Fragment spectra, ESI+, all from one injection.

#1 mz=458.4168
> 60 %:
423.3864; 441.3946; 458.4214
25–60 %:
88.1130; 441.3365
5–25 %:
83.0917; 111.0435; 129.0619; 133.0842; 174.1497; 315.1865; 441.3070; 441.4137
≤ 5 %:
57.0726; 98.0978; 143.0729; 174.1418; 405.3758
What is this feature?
Tentative composition C27H56NO4+. This scan alone may not settle the call. RT 5.2 min.
Peak formulas, by exact mass: 458.4214 C27H56NO4+ precursor; 441.3946 C27H53O4+ loss of NH3; 423.3864 C27H51O3+ loss of H2O + NH3; 405.3758 C27H49O2+ loss of 2 H2O + NH3; 174.1497 C9H20NO2+; 111.0435 C6H7O2+; 88.1130 C5H14N+

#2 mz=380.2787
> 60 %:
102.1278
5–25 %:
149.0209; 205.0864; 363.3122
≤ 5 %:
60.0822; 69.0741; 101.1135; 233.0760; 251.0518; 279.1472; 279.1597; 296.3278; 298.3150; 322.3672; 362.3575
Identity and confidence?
Tentative formulas, best first: C22H38NO4+, score 0.32. Fragments with one fitting formula: 102.1278 C6H16N+. RT 5.2 min.

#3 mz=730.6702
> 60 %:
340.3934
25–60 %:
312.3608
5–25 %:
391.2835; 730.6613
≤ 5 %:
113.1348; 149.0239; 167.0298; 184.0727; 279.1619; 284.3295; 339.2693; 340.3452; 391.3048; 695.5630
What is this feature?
Tentative formulas, best first: C47H88NO4+, score 0.74. Under C47H88NO4+: fragments: 391.2835 C24H39O4+, 340.3934 C23H50N+, 312.3608 C21H46N+, 149.0239 C8H5O3+. RT 5.3 min.

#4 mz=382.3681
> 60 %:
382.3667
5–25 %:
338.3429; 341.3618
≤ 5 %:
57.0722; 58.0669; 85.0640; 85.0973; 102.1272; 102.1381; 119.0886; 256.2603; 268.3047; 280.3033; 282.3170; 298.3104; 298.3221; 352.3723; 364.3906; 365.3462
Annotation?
Tentative composition C24H48NO2+. This scan alone may not settle the call. RT 5.4 min.

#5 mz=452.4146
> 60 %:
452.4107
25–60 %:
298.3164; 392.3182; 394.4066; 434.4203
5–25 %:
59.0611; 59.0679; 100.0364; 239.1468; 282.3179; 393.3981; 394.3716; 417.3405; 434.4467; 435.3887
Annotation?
Neutral losses: NH3 to 435.3887. Fragments with one fitting formula: 59.0611 C2H7N2+. RT 5.4 min.

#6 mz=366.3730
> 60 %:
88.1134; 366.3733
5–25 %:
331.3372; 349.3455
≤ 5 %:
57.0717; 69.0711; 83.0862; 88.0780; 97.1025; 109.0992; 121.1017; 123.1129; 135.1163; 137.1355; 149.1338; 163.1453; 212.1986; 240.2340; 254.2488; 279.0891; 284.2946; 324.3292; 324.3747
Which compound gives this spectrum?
Ion formula C24H48NO+; adduct and structure open. This scan alone may not settle the call. RT 5.4 min.

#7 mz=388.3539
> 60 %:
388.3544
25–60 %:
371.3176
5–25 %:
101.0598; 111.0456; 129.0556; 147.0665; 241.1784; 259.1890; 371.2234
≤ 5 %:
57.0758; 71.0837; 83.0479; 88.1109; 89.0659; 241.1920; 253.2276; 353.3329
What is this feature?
Tentative composition C24H47NNaO+. This ion alone may not settle the call. RT 5.4 min.

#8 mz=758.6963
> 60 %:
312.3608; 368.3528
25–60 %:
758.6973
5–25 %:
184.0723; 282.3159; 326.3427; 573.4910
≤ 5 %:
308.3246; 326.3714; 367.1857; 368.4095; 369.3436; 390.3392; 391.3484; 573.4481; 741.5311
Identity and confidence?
Tentative formulas, best first: C49H92NO4+, score 0.16. RT 5.5 min.

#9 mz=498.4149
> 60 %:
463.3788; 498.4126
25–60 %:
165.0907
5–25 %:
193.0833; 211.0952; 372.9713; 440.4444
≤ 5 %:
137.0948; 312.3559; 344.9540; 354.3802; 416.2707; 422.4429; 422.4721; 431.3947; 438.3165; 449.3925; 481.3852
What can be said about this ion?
Neutral losses: H2O + NH3 to 463.3788. RT 5.5 min.

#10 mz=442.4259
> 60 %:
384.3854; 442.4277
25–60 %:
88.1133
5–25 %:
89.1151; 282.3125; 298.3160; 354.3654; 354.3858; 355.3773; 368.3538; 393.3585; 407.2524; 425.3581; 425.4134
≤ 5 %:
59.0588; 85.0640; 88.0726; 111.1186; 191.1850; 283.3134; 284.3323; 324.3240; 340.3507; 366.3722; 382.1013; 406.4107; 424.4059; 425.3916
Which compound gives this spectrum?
Tentative composition C27H56NO3+. This scan alone may not settle the call. RT 5.5 min.
Peak formulas, by exact mass: 442.4277 C27H56NO3+ precursor; 384.3854 C24H50NO2+ loss of C3H6O; 368.3538 C23H46NO2+ loss of C4H10O; 366.3722 C24H48NO+ loss of C3H8O2; 284.3323 C19H42N+; 88.1133 C5H14N+

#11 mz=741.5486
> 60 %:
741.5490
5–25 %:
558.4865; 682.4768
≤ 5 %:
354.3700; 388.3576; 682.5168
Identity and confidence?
Ion C39H79N2NaO7P+, likely [M+Na]+ of C39H79N2O7P; structure open. RT 5.6 min.
Peak formulas, by exact mass: 741.5490 C39H79N2NaO7P+ precursor; 682.4768 C36H70NNaO7P+ loss of C3H9N

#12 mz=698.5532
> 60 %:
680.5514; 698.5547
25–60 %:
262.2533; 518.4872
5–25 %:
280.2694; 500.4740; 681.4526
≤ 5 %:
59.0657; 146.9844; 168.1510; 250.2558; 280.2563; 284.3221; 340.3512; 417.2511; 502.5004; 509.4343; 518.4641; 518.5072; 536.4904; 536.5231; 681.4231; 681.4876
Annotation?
Tentatively the lipid HexCer 34:2;O2 (C40H75NO8, [M+H]+). RT 5.6 min.
Peak formulas, by exact mass: 698.5547 C40H76NO8+ precursor; 680.5514 C40H74NO7+ loss of H2O; 518.4872 C38H62+•; 262.2533 C18H32N+

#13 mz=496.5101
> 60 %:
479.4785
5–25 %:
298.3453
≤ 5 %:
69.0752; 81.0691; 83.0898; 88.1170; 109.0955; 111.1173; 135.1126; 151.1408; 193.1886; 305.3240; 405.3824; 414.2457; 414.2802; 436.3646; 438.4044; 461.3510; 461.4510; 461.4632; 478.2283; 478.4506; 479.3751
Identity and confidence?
Tentative composition C32H66NO2+. This scan alone may not settle the call. RT 5.7 min.

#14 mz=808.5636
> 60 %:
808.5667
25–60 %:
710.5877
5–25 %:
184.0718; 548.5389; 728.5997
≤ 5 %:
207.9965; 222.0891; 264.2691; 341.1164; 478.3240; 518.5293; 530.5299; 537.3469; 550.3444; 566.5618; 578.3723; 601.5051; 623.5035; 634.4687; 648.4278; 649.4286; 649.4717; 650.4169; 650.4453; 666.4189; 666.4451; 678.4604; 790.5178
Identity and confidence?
Neutral losses: HPO3 to 728.5997, H3PO4 to 710.5877. RT 5.7 min.

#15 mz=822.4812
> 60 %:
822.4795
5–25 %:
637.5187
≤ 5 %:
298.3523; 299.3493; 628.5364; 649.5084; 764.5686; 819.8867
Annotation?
Tentative composition C48H69KN3O6+. This ion alone may not settle the call. RT 5.7 min.

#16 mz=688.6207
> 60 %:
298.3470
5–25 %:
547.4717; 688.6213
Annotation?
Tentative composition C44H82NO4+. RT 5.7 min.
Peak formulas, by exact mass: 688.6213 C44H82NO4+ precursor; 547.4717 C35H63O4+; 298.3470 C20H44N+

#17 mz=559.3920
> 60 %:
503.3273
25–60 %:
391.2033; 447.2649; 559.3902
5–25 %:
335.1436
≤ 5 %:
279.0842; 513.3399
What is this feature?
Ion C34H56O4P+, likely [M+H]+ of C34H55O4P; structure open. RT 5.8 min.
Peak formulas, by exact mass: 559.3902 C34H56O4P+ precursor; 503.3273 C30H48O4P+ loss of C4H8; 447.2649 C26H40O4P+; 391.2033 C22H32O4P+; 335.1436 C18H24O4P+

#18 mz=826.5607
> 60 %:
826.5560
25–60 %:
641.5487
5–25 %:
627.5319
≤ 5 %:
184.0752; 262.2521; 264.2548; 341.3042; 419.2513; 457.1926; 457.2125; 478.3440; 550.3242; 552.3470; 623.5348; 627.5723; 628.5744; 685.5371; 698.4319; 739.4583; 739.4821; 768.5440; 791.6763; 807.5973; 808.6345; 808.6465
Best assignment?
Tentative composition C45H81NO10P+. RT 6.1 min.
Peak formulas, by exact mass: 826.5560 C45H81NO10P+ precursor; 739.4583 C40H68O10P+ loss of C5H13N; 641.5487 C42H73O4+; 552.3470 C30H51NO6P+; 478.3440 C28H49NO3P+; 341.3042 C21H41O3+; 262.2521 C18H32N+; 184.0752 C12H10NO+

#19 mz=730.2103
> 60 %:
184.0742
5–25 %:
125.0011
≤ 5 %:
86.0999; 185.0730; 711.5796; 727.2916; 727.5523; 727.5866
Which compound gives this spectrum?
Tentative formulas, best first: C31H41NO17P+, score 0.08. RT 6.1 min.

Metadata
Organism or sample type: Mus musculus
Run details: time: 16 weeks of age; treatment: high-fat diet plus streptozotocin; material: dorsal root ganglia; strain: C57BL/6
Data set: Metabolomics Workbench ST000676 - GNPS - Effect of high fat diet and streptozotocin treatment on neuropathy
